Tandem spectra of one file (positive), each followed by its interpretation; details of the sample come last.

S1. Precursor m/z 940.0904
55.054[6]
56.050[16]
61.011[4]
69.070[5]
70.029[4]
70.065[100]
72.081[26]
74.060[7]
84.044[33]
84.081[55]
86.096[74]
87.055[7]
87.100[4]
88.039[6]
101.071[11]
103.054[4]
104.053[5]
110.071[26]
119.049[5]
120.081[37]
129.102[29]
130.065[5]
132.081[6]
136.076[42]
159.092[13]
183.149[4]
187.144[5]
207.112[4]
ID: By mass alone: 136.076 C8H10NO+, 129.102 C6H13N2O+, 120.081 C8H10N+, 110.071 C5H8N3+, 86.096 C5H12N+, 84.081 C5H10N+, 84.044 C4H6NO+, 70.065 C4H8N+. Observed at 301 s.

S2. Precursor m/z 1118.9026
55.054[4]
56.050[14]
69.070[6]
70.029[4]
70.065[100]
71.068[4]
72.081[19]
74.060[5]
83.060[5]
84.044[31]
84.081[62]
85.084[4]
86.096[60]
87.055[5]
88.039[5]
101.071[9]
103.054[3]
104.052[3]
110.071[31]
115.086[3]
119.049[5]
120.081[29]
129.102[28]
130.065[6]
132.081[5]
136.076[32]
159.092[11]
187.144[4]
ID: By mass alone: 136.076 C8H10NO+, 129.102 C6H13N2O+, 120.081 C8H10N+, 110.071 C5H8N3+, 86.096 C5H12N+, 84.081 C5H10N+, 84.044 C4H6NO+, 70.065 C4H8N+. Observed at 301 s.

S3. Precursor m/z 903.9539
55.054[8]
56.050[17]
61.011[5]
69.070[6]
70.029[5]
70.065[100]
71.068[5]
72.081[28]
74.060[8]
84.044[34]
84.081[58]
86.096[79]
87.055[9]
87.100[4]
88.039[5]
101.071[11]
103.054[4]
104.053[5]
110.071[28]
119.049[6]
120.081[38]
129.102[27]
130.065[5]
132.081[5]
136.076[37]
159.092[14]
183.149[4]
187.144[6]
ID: By mass alone: 136.076 C8H10NO+, 120.081 C8H10N+, 110.071 C5H8N3+, 86.096 C5H12N+, 84.081 C5H10N+, 84.044 C4H6NO+, 72.081 C4H10N+, 70.065 C4H8N+. Observed at 302 s.

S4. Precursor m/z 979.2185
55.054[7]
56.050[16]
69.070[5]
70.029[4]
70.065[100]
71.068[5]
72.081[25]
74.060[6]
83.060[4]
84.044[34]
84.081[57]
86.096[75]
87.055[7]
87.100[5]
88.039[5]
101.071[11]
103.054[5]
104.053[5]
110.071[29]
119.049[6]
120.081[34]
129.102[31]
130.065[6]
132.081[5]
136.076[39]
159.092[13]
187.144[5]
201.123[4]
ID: By mass alone: 136.076 C8H10NO+, 129.102 C6H13N2O+, 120.081 C8H10N+, 110.071 C5H8N3+, 86.096 C5H12N+, 84.081 C5H10N+, 84.044 C4H6NO+, 70.065 C4H8N+. Observed at 301 s.

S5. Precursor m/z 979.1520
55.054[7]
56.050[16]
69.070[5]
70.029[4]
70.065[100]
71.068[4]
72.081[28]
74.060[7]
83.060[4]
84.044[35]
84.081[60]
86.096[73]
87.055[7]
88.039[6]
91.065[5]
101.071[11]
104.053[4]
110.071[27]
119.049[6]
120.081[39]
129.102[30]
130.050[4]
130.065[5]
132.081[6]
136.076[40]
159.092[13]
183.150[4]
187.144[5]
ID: By mass alone: 136.076 C8H10NO+, 129.102 C6H13N2O+, 120.081 C8H10N+, 86.096 C5H12N+, 84.081 C5H10N+, 84.044 C4H6NO+, 72.081 C4H10N+, 70.065 C4H8N+. Observed at 301 s.

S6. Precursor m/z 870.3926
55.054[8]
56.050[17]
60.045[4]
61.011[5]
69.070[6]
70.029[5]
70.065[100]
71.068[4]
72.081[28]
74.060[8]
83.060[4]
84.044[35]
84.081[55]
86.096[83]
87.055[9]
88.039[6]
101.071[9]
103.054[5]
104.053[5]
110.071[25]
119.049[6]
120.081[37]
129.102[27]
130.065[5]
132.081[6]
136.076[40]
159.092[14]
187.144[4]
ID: By mass alone: 136.076 C8H10NO+, 129.102 C6H13N2O+, 120.081 C8H10N+, 86.096 C5H12N+, 84.081 C5H10N+, 84.044 C4H6NO+, 72.081 C4H10N+, 70.065 C4H8N+. Observed at 300 s.

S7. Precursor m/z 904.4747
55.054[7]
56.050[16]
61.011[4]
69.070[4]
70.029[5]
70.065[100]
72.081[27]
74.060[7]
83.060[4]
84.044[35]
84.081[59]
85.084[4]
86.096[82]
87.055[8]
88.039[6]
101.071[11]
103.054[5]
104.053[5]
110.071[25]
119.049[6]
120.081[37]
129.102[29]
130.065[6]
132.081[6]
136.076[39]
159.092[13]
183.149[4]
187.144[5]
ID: By mass alone: 136.076 C8H10NO+, 129.102 C6H13N2O+, 120.081 C8H10N+, 86.096 C5H12N+, 84.081 C5H10N+, 84.044 C4H6NO+, 72.081 C4H10N+, 70.065 C4H8N+. Observed at 301 s.

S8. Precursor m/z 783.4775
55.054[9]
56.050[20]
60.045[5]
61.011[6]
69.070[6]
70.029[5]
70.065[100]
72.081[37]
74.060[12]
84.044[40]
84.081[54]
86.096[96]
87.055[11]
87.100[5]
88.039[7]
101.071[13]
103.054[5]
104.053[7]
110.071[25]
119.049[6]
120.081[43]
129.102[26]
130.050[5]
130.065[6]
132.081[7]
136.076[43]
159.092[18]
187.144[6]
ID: By mass alone: 136.076 C8H10NO+, 129.102 C6H13N2O+, 120.081 C8H10N+, 86.096 C5H12N+, 84.081 C5H10N+, 84.044 C4H6NO+, 72.081 C4H10N+, 70.065 C4H8N+. Observed at 301 s.

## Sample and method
Sample origin: Mus musculus
Acquired on: Q Exactive
Study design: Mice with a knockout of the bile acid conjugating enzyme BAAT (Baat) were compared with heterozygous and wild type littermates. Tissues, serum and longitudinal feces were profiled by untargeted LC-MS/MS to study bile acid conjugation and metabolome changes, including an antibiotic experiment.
Material: liver
Genotype: wild type
Extract: 70% methanol
Project: BAAT knockout mouse metabolome
Keywords: Mouse, bile acid, BAAT
